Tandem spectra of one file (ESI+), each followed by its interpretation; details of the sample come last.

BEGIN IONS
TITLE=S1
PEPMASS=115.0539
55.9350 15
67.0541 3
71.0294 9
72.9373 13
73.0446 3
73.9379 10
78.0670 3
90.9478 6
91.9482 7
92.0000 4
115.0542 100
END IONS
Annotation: Reads as inorganic or metal-containing ion. A better scan would help confirm this. (p = 0.78). Retention 265 s.

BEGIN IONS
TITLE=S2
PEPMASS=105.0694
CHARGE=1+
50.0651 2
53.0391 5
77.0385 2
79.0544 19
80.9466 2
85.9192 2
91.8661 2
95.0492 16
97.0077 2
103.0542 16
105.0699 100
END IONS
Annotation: Small ions: 103.0542 C8H7+, 79.0544 C6H7+, 77.0385 C6H5+. Formula: undetermined. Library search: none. Retention 265 s.

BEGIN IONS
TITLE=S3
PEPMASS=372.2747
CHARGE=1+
55.0184 7 C3H3O+
97.9642 5
100.1121 26 C6H14N+
105.0397 6
113.0598 11 C6H9O2+
142.1590 100 C9H20N+
202.1801 53 C11H24NO2+ (loss of C9H14O3)
338.9384 6
372.2745 62 precursor
END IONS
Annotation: Tentative composition C20H38NO5+. (p = 0.66). Retention 267 s.

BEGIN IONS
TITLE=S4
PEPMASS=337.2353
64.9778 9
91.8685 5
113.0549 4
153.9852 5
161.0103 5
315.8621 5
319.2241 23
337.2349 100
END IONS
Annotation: Tentative composition C18H34NaO4+. This ion alone may not settle the call. Retention 292 s.

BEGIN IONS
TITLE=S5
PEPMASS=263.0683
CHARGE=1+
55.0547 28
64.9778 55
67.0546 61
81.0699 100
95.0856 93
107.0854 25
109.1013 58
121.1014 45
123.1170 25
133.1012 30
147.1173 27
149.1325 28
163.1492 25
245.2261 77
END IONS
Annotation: Tentative composition C15H12NaO3+. This ion alone may not settle the call. Retention 311 s.

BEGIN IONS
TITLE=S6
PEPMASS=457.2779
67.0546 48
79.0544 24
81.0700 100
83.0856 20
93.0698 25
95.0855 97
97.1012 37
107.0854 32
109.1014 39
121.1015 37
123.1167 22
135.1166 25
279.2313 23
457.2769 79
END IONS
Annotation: Small ions: 135.1166 C10H15+, 123.1167 C9H15+, 121.1015 C9H13+, 109.1014 C8H13+, 107.0854 C8H11+, 97.1012 C7H13+, 95.0855 C7H11+, 93.0698 C7H9+, 83.0856 C6H11+, 81.0700 C6H9+, 79.0544 C6H7+, 67.0546 C5H7+. Formula: undetermined. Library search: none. Retention 314 s.

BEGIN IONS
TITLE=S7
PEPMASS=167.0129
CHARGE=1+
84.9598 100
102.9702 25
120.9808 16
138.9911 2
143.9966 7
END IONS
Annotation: Reads as inorganic or metal-containing ion. (p = 0.80). Retention 320 s.

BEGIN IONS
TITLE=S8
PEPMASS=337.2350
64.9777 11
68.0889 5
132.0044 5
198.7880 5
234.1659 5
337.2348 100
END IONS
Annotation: Tentative composition C18H34NaO4+. A better scan would help confirm this. Retention 322 s.

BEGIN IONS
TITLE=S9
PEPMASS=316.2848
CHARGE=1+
57.0703 4 C4H9+
87.0442 95 C4H7O2+
88.0756 14 C4H10NO+
256.2635 72 C16H34NO+ (loss of C2H4O2)
316.2845 100 precursor
END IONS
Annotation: Tentatively 2-[dodecyl(2-hydroxyethyl)amino]ethyl acetate, CCCCCCCCCCCCN(CCO)CCOC(C)=O or a related isomer (C18H37NO3, [M+H]+). (p = 0.51). Retention 324 s.
Structure candidates for C18H37NO3 [M+H]+, most likely first: 2-[dodecyl(2-hydroxyethyl)amino]ethyl acetate, CCCCCCCCCCCCN(CCO)CCOC(C)=O (0.35); other (0.65)

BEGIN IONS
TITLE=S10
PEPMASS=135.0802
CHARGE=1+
79.0544 4 C6H7+ (loss of C3H4O)
91.0542 15 C7H7+ (loss of C2H4O)
105.0699 12 C8H9+ (loss of CH2O)
107.0855 100 C8H11+ (loss of CO)
109.0648 8 C7H9O+ (loss of C2H2)
119.0604 3
135.0804 9 precursor
END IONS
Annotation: Likely formula C9H10O ([M+H]+, ion C9H11O+). (p = 0.88). Retention 332 s.
Structure candidates for C9H10O [M+H]+, most likely first: 3,4-Dimethylbenzaldehyde, Cc1ccc(C=O)cc1C (0.15); 2,4-Dimethylbenzaldehyde, Cc1ccc(C=O)c(C)c1 (0.07); 3,5-Dimethylbenzaldehyde, Cc1cc(C)cc(C=O)c1 (0.04); other (0.74)

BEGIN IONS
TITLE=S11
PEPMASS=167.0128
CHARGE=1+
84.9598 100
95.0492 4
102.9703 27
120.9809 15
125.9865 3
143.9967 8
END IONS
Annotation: Reads as inorganic or metal-containing ion. (p = 0.80). Retention 346 s.

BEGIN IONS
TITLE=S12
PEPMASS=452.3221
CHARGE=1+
57.0704 18 C4H9+ (piece *CCCC)
73.0652 10 C4H9O+ (piece *OCCCC)
89.0599 100 C4H9O2+
101.0963 12 C6H13O+ (piece *CCOCCCC)
107.0702 23 C4H11O3+
145.1223 63 C8H17O2+ (piece *CCOCCOCCCC)
155.0704 92 C8H11O3+
157.0867 12 C8H13O3+
163.1329 81 C8H19O3+ (piece *OCCOCCOCCCC)
173.0810 16 C8H13O4+
217.1074 32 C10H17O5+
255.1603 15
273.1701 9
317.1967 37
END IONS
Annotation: [M+NH4]+ of C22H42O8, probably Bis[2-(2-butoxyethoxy)ethyl] hexandioate, CCCCOCCOCCOC(=O)CCCCC(=O)OCCOCCOCCCC. (p = 0.71). Retention 384 s.
Structure candidates for C22H42O8 [M+NH4]+, most likely first: Bis[2-(2-butoxyethoxy)ethyl] hexandioate, CCCCOCCOCCOC(=O)CCCCC(=O)OCCOCCOCCCC (0.71); bis[2-(2-butoxyethoxy)ethyl] 2-propylpropanedioate, CCCCOCCOCCOC(=O)C(CCC)C(=O)OCCOCCOCCCC (0.03); other (0.26)

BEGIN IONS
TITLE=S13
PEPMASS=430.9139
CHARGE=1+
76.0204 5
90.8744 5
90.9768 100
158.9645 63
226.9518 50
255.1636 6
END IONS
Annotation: Probably not a sample metabolite as such: salt cluster ion, C6H6O12Na7+. (p = 0.84). Retention 425 s.

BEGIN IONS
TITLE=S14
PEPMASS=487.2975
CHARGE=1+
57.0704 37 C4H9+
127.8734 6
263.0475 39 C13H12O4P+
319.1098 47 C17H20O4P+ (loss of C12H24)
326.8774 6
375.1722 100 C21H28O4P+ (loss of C8H16)
405.9743 6
431.2330 19
474.8272 6
END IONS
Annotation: [M+H]+ of C29H43O4P; best candidate, uncertain: CC(C)(C)c1cc2c(c(C(C)(C)C)c1)OP(=O)(O)Oc1c(cc(C(C)(C)C)cc1C(C)(C)C)C2. (p = 0.53). Retention 439 s.
Structure candidates for C29H43O4P [M+H]+, most likely first: CC(C)(C)c1cc2c(c(C(C)(C)C)c1)OP(=O)(O)Oc1c(cc(C(C)(C)C)cc1C(C)(C)C)C2 (0.53); CC(C)(C)c1ccc2c(C(C)(C)C)c1Cc1c(C(C)(C)C)ccc(c1C(C)(C)C)OP(=O)(O)O2 (0.04); COP1(=O)Oc2c(cc(C(C)(C)C)cc2C(C)(C)C)-c2cc(C(C)(C)C)cc(C(C)(C)C)c2O1 (0.04); CC(C)(C)c1cc2c(c(C(C)(C)C)c1)Cc1c(cc(C(C)(C)C)cc1C(C)(C)C)OP(=O)(O)O2 (0.04); other (0.35)

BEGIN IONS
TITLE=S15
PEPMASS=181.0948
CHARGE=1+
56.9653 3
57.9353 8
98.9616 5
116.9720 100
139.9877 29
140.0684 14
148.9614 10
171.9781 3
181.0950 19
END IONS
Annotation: Tentative composition C7H14N2NaO2+. Much of the strong signal is not assigned to this ion. Retention 445 s.

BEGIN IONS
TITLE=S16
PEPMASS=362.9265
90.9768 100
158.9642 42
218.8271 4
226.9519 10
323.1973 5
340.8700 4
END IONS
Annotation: Probably not a sample metabolite as such: salt cluster ion, C5H5O10Na6+. (p = 0.94). Retention 445 s.

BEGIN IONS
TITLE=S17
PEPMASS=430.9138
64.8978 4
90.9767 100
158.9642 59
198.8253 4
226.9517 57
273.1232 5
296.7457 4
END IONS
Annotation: Probably not a sample metabolite as such: salt cluster ion, C6H6O12Na7+. (p = 0.84). Retention 447 s.

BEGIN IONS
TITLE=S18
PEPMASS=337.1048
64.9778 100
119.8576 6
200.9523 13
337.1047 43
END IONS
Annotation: Tentative composition C18H18NaO5+. A better scan would help confirm this. Much of the strong signal is not assigned to this ion. Retention 451 s.

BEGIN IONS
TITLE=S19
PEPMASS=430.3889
57.0707 2
71.0857 3
90.9767 32
111.8850 2
134.8352 2
158.9641 20
172.9085 2
226.9517 14
311.2944 100 C20H39O2+ (loss of C5H13NO2)
430.3880 20 precursor
END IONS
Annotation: Tentatively bis(2-hydroxyethyl)-methyl-(2-octadecanoyloxyethyl)azanium, CCCCCCCCCCCCCCCCCC(=O)OCC[N+](C)(CCO)CCO or a related isomer (C25H52NO4, [M]+). A better scan would help confirm this. (p = 0.56). Retention 457 s.
Structure candidates, most likely first: bis(2-hydroxyethyl)-methyl-(2-octadecanoyloxyethyl)azanium, CCCCCCCCCCCCCCCCCC(=O)OCC[N+](C)(CCO)CCO as [M]+ (0.56); 2-(2-prop-2-enoxyethoxy)ethyl octadecanoate, C=CCOCCOCCOC(=O)CCCCCCCCCCCCCCCCC as [M+NH4]+ (0.03); 2-[2-[2-(methylamino)ethoxy]ethoxy]ethyl octadecanoate, CCCCCCCCCCCCCCCCCC(=O)OCCOCCOCCNC as [M+H]+ (0.03); other (0.38)

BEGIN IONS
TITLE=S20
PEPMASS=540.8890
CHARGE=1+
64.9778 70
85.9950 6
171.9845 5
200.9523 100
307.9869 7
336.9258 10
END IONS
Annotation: Reads as inorganic or metal-containing ion. (p = 0.80). Retention 463 s.

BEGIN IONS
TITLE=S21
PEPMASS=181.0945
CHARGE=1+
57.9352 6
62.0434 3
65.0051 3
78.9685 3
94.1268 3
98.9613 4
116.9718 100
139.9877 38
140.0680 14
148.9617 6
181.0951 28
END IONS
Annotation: Tentative composition C7H14N2NaO2+. Much of the strong signal is not assigned to this ion. Retention 467 s.

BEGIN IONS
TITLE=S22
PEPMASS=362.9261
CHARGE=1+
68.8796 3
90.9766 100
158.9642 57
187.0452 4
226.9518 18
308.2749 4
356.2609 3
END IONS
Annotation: Reads as inorganic or metal-containing ion. (p = 0.80). Retention 468 s.

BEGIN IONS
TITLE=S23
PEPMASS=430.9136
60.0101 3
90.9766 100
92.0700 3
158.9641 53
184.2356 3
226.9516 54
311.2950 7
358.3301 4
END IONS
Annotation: Probably not a sample metabolite as such: salt cluster ion, C6H6O12Na7+. (p = 0.84). Retention 469 s.

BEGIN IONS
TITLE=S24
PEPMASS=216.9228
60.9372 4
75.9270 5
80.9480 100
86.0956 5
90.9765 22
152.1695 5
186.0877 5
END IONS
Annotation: Reads as inorganic or metal-containing ion. (p = 0.65). Retention 470 s.

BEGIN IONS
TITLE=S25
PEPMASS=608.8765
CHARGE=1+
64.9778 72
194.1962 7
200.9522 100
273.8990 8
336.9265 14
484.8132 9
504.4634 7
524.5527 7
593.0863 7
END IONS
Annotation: Reads as inorganic or metal-containing ion. (p = 0.80). Retention 481 s.

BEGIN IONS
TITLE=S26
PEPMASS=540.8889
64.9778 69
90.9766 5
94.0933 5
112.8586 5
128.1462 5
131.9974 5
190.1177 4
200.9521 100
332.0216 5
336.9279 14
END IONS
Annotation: Reads as inorganic or metal-containing ion. (p = 0.80). Retention 485 s.

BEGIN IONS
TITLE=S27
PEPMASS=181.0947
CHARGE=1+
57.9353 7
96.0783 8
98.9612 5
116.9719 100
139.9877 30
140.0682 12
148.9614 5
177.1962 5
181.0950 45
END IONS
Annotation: Tentative composition C7H14N2NaO2+. Much of the strong signal is not assigned to this ion. Retention 489 s.

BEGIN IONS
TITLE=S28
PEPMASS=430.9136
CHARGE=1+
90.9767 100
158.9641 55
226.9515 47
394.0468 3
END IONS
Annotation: Probably not a sample metabolite as such: salt cluster ion, C6H6O12Na7+. (p = 0.84). Retention 491 s.

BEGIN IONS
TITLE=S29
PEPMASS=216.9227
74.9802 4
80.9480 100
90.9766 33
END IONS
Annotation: Probably not a sample metabolite as such: salt cluster ion, C2H2O4ClNa4+. A better scan would help confirm this. (p = 0.95). Retention 493 s.

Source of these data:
Source given for the study: environmental samples
Acquired on: Q Exactive
Preparation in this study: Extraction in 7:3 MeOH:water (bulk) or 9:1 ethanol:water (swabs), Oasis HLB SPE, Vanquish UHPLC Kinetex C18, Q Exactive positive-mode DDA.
Sample: method: C18 reversed-phase, positive mode, Q Exactive DDA; material: permafrost soil
Project: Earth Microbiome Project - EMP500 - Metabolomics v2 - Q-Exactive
